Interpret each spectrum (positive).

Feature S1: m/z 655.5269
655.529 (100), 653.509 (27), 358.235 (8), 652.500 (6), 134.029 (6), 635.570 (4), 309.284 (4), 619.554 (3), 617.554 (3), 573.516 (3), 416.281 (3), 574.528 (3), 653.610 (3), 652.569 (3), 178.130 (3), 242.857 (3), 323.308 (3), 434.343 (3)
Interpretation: Unknown. Observed at 13.3 min.

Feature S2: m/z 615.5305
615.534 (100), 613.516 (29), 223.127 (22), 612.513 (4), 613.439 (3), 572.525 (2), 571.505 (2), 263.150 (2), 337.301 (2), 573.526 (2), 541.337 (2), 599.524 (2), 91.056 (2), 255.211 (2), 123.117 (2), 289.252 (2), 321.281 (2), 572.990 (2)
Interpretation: Best ion formula, uncertain: C38H72NaO4+. A better scan would help confirm this. Observed at 13.3 min.

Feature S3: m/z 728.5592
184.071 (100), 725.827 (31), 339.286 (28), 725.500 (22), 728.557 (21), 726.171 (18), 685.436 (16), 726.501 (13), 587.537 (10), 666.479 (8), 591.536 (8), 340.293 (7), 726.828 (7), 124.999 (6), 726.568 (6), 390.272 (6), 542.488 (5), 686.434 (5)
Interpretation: Best ion formula, uncertain: C41H79NO7P+. Observed at 13.0 min.
Annotated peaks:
m/z 124.999 C2H6O4P+
m/z 184.071 C5H15NO4P+
m/z 339.286 C21H39O3+
m/z 542.488 C36H64NO2+
m/z 587.537 C39H71O3+
m/z 591.536 C35H76O4P+
m/z 666.479 C38H69NO6P+ loss of C3H10O
m/z 728.557 C41H79NO7P+ precursor

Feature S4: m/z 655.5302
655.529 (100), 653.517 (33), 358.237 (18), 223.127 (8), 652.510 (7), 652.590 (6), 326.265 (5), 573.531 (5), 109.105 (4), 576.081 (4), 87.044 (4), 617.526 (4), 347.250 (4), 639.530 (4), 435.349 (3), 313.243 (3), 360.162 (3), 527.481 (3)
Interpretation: Low-mass fragments fit 87.044 C4H7O2+. Observed at 13.3 min.

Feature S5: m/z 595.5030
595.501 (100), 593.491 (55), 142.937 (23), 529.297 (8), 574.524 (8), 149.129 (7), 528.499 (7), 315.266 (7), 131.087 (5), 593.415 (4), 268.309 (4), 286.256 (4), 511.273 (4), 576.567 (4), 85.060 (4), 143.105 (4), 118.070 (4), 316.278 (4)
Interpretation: Unknown. Observed at 13.1 min.

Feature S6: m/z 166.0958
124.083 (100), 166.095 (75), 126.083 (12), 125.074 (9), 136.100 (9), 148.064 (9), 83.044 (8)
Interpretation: Ion formula C8H12N3O+; adduct and structure open. A better scan would help confirm this. Much of the strong signal is not assigned to this ion. Observed at 13.1 min.

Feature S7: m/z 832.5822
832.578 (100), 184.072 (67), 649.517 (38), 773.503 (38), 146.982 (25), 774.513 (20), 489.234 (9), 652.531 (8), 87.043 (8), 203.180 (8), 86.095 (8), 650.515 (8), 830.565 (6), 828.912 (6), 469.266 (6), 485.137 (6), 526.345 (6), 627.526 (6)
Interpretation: Best ion formula, uncertain: C46H84NNaO8P+. Observed at 13.2 min.
Annotated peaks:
m/z 86.095 C5H12N+
m/z 87.043 C4H7O2+
m/z 489.234 C25H39NaO6P+
m/z 773.503 C43H75NaO8P+ loss of C3H9N
m/z 832.578 C46H84NNaO8P+ precursor

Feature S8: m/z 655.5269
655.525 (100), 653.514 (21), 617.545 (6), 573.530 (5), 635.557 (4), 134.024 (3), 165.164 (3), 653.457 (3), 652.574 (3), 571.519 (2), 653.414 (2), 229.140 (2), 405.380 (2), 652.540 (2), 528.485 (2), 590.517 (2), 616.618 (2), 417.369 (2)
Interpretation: Ion formula C37H71N2O7+; adduct and structure open. A better scan would help confirm this. Observed at 13.1 min.

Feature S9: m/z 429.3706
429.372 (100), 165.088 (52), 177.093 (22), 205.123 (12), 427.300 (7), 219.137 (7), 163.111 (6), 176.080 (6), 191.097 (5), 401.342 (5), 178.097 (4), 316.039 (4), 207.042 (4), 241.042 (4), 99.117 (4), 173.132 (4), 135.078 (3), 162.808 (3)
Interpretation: Best ion formula, uncertain: C29H49O2+. Observed at 12.9 min.

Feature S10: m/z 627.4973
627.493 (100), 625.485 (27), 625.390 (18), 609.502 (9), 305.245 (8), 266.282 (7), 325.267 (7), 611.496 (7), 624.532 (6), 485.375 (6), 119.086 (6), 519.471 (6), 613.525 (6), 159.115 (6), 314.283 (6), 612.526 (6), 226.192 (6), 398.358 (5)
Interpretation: Best ion formula, uncertain: C40H67O5+. A better scan would help confirm this. Observed at 13.3 min.

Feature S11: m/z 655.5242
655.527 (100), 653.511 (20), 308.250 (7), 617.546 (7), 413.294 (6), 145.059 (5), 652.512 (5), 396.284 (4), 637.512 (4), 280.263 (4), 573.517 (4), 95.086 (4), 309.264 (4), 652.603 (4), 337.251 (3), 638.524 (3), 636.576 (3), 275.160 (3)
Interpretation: Ion formula C37H71N2O7+; adduct and structure open. Likely class: Carboxylic acids and derivatives. A better scan would help confirm this. Observed at 13.1 min.
Annotated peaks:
m/z 95.086 C7H11+
m/z 145.059 C5H9N2O3+
m/z 280.263 C18H34NO+
m/z 337.251 C24H33O+
m/z 413.294 C22H41N2O5+
m/z 573.517 C33H69N2O5+ loss of C4H2O2
m/z 637.512 C37H69N2O6+ loss of H2O
m/z 655.527 C37H71N2O7+ precursor

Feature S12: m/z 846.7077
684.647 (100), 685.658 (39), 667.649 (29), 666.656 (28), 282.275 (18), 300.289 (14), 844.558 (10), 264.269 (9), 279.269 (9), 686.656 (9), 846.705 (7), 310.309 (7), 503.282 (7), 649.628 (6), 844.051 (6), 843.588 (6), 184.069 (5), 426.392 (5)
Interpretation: Likely formula C48H95NO10 ([M+H]+, ion C48H96NO10+). A better scan would help confirm this. Observed at 13.3 min.
Annotated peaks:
m/z 264.269 C18H34N+
m/z 279.269 C19H35O+
m/z 282.275 C18H36NO+
m/z 300.289 C18H38NO2+
m/z 310.309 C20H40NO+
m/z 426.392 C26H52NO3+
m/z 667.649 C43H87O4+
m/z 684.647 C42H86NO5+
m/z 685.658 C43H89O5+
m/z 686.656 C42H88NO5+
m/z 846.705 C48H96NO10+ precursor

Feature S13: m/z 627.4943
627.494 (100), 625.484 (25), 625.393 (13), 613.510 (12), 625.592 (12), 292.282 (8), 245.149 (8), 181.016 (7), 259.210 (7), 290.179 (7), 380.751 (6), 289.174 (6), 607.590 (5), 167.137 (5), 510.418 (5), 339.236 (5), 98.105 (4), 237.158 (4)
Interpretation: Best ion formula, uncertain: C40H67O5+. A better scan would help confirm this. Observed at 13.1 min.

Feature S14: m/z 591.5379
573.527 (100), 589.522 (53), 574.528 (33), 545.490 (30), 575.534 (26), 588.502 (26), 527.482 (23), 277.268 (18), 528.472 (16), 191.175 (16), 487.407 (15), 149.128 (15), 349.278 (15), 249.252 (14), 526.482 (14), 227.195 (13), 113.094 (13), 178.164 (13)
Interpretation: Best ion formula, uncertain: C38H71O4+. A better scan would help confirm this. Observed at 13.3 min.

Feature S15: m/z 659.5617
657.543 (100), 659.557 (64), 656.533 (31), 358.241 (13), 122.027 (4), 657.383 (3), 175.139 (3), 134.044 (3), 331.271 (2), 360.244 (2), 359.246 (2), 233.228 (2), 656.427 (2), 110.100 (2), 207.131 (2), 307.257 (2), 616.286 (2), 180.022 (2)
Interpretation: Best ion formula, uncertain: C42H75O5+. A better scan would help confirm this. Observed at 13.3 min.

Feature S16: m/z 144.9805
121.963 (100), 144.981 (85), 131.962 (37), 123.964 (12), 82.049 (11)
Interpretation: Reads as inorganic or metal-containing ion. Observed at 13.0 min.

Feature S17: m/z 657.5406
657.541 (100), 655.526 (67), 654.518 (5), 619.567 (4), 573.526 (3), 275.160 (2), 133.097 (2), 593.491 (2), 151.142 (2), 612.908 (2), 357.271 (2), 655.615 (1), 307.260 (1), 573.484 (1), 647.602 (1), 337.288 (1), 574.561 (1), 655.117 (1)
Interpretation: Best ion formula, uncertain: C40H74NaO5+. A better scan would help confirm this. Observed at 13.2 min.

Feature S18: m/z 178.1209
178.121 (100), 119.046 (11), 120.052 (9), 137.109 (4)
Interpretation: Ion formula C11H16NO+; adduct and structure open. A better scan would help confirm this. Observed at 13.0 min.

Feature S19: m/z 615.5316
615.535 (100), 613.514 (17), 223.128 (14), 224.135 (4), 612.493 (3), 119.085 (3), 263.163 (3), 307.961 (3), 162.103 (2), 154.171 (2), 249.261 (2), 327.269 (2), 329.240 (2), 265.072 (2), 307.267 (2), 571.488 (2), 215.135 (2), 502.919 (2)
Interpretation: Best ion formula, uncertain: C40H71O4+. A better scan would help confirm this. Observed at 13.3 min.

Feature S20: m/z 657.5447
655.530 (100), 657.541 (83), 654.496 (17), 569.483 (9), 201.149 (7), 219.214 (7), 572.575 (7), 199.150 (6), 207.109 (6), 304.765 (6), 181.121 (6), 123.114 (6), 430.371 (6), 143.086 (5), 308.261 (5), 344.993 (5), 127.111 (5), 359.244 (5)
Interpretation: Best ion formula, uncertain: C40H74NaO5+. A better scan would help confirm this. Observed at 13.3 min.

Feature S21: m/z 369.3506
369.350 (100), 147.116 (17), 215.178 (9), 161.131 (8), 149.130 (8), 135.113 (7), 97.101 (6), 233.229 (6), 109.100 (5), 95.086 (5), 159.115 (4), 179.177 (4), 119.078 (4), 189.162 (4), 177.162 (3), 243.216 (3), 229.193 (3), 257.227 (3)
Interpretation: Likely Cholesterol, CC(C)CCCC(C)C1CCC2C3CC=C4CC(O)CCC4(C)C3CCC12C or a close isomer (C27H46O, [M+H-H2O]+). Observed at 13.3 min.
Annotated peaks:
m/z 95.086 C7H11+
m/z 97.101 C7H13+
m/z 109.100 C8H13+
m/z 147.116 C11H15+
m/z 149.130 C11H17+
m/z 159.115 C12H15+
m/z 161.131 C12H17+
m/z 177.162 C13H21+
m/z 179.177 C13H23+
m/z 189.162 C14H21+
m/z 215.178 C16H23+
m/z 229.193 C17H25+
m/z 369.350 C27H45+ precursor
Chance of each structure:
20% Cholesterol, CC(C)CCCC(C)C1CCC2C3CC=C4CC(O)CCC4(C)C3CCC12C as [M+H-H2O]+
11% CC(C)CCCC(C)C1CC2C3CC=C4CC(O)CCC4(C)C3CCC2(C)C1 as [M+H-H2O]+
8% CC(CCC(C)(C)C)C1CCC2C3CC=C4CC(O)CCC4(C)C3CCC12C as [M+H-H2O]+
6% 5-beta-cholestan-3-beta,6-beta-diol, CC(C)CCCC(C)C1CCC2C3CC(O)C4CC(O)CCC4(C)C3CCC12C as [M+H-2H2O]+
5% CCCCCCC(C)C1CCC2C3CC=C4CC(O)CCC4(C)C3CCC12C as [M+H-H2O]+
50% not listed

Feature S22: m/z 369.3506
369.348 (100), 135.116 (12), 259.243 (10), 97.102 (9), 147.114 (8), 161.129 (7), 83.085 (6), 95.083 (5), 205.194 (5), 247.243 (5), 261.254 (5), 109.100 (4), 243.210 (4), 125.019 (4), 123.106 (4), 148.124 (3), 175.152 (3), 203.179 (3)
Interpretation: Best ion formula, uncertain: C27H45+. Observed at 13.3 min.

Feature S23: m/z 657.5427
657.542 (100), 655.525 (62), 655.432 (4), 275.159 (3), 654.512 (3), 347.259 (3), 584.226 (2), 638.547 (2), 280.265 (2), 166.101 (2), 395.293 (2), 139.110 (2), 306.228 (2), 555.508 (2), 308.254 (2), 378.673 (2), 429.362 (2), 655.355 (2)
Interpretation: Best ion formula, uncertain: C40H74NaO5+. A better scan would help confirm this. Observed at 13.2 min.

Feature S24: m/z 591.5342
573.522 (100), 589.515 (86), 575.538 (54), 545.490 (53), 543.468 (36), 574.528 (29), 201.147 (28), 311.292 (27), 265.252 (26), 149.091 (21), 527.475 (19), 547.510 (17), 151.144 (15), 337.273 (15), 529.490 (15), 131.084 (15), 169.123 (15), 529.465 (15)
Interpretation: Best ion formula, uncertain: C38H71O4+. Observed at 13.3 min.

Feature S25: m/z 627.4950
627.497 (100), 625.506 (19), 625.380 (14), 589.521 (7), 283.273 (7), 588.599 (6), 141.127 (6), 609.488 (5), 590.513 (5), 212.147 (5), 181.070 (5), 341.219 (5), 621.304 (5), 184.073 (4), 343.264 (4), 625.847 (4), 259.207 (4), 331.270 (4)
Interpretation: Best ion formula, uncertain: C38H68NaO5+. A better scan would help confirm this. Observed at 13.1 min.

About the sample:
Organism or sample type: Mus musculus
MS platform: maXis
Preparation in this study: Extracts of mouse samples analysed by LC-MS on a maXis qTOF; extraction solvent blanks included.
Data set: Steatohepatitis progresses to cancer via immunosuppression of HCC
MassIVE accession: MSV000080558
